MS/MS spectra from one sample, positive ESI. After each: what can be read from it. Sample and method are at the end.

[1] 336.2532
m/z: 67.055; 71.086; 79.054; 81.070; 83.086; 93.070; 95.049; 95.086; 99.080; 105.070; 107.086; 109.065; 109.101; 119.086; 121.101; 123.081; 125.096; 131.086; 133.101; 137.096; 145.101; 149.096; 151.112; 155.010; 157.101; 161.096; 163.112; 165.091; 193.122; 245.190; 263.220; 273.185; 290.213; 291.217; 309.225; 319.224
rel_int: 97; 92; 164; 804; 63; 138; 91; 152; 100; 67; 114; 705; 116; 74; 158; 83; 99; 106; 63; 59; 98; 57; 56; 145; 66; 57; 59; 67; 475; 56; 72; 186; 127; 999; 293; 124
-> Ion formula probably C20H34NO3+. Retention time: 293 s.
Peaks: 67.055 = C5H7+; 71.086 = C5H11+; 79.054 = C6H7+; 81.070 = C6H9+; 83.086 = C6H11+; 93.070 = C7H9+; 95.049 = C6H7O+; 95.086 = C7H11+; 99.080 = C6H11O+; 105.070 = C8H9+; 107.086 = C8H11+; 109.065 = C7H9O+; 109.101 = C8H13+; 119.086 = C9H11+; 123.081 = C8H11O+; 125.096 = C8H13O+; 131.086 = C10H11+; 133.101 = C10H13+; 137.096 = C9H13O+; 145.101 = C11H13+; 149.096 = C10H13O+; 151.112 = C10H15O+; 157.101 = C12H13+; 161.096 = C11H13O+; 163.112 = C11H15O+; 165.091 = C10H13O2+; 193.122 = C12H17O2+; 245.190 = C17H25O+; 273.185 = C18H25O2+

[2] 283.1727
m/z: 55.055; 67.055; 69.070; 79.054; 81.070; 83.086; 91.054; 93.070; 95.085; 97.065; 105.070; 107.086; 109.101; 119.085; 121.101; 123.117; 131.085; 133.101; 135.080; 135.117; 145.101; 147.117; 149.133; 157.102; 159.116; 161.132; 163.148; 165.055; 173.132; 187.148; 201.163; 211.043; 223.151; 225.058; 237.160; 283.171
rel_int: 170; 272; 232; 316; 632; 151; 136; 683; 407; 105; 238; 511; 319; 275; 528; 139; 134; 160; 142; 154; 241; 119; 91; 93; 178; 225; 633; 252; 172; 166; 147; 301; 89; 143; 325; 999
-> Precursor loses C2H4O2 to 223.151. By mass alone: 163.148 C12H19+, 161.132 C12H17+, 149.133 C11H17+, 147.117 C11H15+, 135.117 C10H15+, 133.101 C10H13+, 123.117 C9H15+, 119.085 C9H11+, 109.101 C8H13+, 107.086 C8H11+, 105.070 C8H9+, 97.065 C6H9O+, 95.085 C7H11+, 93.070 C7H9+, 91.054 C7H7+, 83.086 C6H11+, 81.070 C6H9+, 79.054 C6H7+, 69.070 C5H9+, 67.055 C5H7+, 55.055 C4H7+. Retention time: 296 s.

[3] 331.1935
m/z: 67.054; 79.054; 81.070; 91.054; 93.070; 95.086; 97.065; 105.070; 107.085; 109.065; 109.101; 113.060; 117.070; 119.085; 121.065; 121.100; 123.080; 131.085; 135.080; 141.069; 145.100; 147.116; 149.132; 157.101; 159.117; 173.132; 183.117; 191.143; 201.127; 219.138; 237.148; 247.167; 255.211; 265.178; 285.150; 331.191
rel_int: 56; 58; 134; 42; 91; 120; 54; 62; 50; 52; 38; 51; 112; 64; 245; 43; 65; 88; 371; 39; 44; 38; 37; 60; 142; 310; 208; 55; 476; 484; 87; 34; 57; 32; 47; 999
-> Formula candidates: C17H31O4S+, score 0.61. Top candidate: [M+H]+ of C17H30O4S. Under C17H31O4S+: fragment formulas: 237.148 C14H21O3+, 219.138 C14H19O2+, 201.127 C14H17O+, 191.143 C13H19O+, 183.117 C14H15+, 173.132 C13H17+, 159.117 C12H15+, 157.101 C12H13+, 149.132 C11H17+, 147.116 C11H15+, 145.100 C11H13+, 141.069 C11H9+, 135.080 C9H11O+, 131.085 C10H11+, 123.080 C8H11O+, 121.065 C8H9O+, 119.085 C9H11+, 117.070 C9H9+, 113.060 C6H9O2+, 109.101 C8H13+, 109.065 C7H9O+, 107.085 C8H11+, 105.070 C8H9+, 97.065 C6H9O+, 95.086 C7H11+, 93.070 C7H9+, 91.054 C7H7+, 81.070 C6H9+, 79.054 C6H7+, 67.054 C5H7+. Retention time: 294 s.

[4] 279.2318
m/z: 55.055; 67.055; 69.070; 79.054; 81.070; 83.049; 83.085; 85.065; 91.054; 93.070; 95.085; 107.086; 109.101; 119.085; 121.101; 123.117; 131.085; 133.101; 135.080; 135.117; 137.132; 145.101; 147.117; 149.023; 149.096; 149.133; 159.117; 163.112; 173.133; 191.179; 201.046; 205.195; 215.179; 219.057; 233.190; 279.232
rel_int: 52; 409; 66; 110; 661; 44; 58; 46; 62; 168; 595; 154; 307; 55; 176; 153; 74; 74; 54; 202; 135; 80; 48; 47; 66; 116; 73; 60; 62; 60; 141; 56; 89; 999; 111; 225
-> Ion formula C18H31O2+; adduct and structure open. Retention time: 295 s.
Peaks: 55.055 = C4H7+; 67.055 = C5H7+; 69.070 = C5H9+; 79.054 = C6H7+; 81.070 = C6H9+; 83.049 = C5H7O+; 83.085 = C6H11+; 85.065 = C5H9O+; 91.054 = C7H7+; 93.070 = C7H9+; 95.085 = C7H11+; 107.086 = C8H11+; 109.101 = C8H13+; 119.085 = C9H11+; 123.117 = C9H15+; 131.085 = C10H11+; 133.101 = C10H13+; 135.080 = C9H11O+; 135.117 = C10H15+; 137.132 = C10H17+; 145.101 = C11H13+; 147.117 = C11H15+; 149.096 = C10H13O+; 149.133 = C11H17+; 163.112 = C11H15O+; 191.179 = C14H23+; 205.195 = C15H25+; 215.179 = C16H23+; 233.190 = C16H25O+; 279.232 = C18H31O2+ precursor

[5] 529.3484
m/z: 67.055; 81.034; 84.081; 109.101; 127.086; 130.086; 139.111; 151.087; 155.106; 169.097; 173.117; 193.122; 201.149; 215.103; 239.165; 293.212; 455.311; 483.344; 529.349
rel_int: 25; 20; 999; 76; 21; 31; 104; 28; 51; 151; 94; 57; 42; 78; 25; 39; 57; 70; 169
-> Formula candidates: C27H49N2O8+, score 0.88. Under C27H49N2O8+: fragments: 483.344 C26H47N2O6+, 455.311 C24H43N2O6+, 215.103 C9H15N2O4+, 201.149 C11H21O3+, 193.122 C12H17O2+, 173.117 C9H17O3+, 169.097 C8H13N2O2+, 155.106 C9H15O2+, 139.111 C9H15O+, 109.101 C8H13+, 84.081 C5H10N+. Retention time: 295 s.

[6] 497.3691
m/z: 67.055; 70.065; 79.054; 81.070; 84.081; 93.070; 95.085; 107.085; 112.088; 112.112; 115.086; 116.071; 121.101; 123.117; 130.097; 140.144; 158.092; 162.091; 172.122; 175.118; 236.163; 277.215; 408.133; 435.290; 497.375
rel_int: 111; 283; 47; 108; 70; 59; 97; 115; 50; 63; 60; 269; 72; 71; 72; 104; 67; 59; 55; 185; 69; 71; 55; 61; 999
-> By mass alone: 158.092 C6H12N3O2+, 140.144 C9H18N+, 130.097 C5H12N3O+, 123.117 C9H15+, 116.071 C5H10NO2+, 115.086 C5H11N2O+, 112.112 C7H14N+, 107.085 C8H11+, 95.085 C7H11+, 93.070 C7H9+, 84.081 C5H10N+, 81.070 C6H9+, 79.054 C6H7+, 70.065 C4H8N+, 67.055 C5H7+. Formula candidates: C26H49N4O5+, score 0.37. Retention time: 294 s.

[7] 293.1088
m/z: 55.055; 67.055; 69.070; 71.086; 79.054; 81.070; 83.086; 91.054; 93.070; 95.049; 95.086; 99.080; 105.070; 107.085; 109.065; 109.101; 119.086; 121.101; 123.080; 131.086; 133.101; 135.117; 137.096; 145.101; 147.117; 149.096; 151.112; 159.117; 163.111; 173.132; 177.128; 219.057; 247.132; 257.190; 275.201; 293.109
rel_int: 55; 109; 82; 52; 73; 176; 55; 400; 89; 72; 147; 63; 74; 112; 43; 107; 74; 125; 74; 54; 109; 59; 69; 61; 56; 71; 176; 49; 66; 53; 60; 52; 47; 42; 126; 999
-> By mass alone: 137.096 C9H13O+, 123.080 C8H11O+, 109.101 C8H13+, 109.065 C7H9O+, 107.085 C8H11+, 105.070 C8H9+, 99.080 C6H11O+, 93.070 C7H9+, 91.054 C7H7+, 83.086 C6H11+, 81.070 C6H9+, 79.054 C6H7+, 71.086 C5H11+, 69.070 C5H9+, 67.055 C5H7+. Formula candidates: C15H15F2N2O2+, score 0.17. Retention time: 294 s.

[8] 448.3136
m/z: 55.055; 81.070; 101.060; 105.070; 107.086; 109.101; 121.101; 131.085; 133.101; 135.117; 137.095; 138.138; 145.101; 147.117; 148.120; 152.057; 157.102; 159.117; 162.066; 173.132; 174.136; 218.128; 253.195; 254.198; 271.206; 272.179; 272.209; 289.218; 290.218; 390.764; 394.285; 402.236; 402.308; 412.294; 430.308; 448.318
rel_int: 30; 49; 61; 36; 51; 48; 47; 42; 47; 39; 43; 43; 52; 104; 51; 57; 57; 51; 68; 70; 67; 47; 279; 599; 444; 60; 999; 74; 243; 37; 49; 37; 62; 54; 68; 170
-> Ion formula C27H43O5+; adduct and structure open. What was isolated is the M+1 isotope of that ion. Retention time: 293 s.

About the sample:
Source given for the study: environmental samples
Instrument: Q Exactive
Study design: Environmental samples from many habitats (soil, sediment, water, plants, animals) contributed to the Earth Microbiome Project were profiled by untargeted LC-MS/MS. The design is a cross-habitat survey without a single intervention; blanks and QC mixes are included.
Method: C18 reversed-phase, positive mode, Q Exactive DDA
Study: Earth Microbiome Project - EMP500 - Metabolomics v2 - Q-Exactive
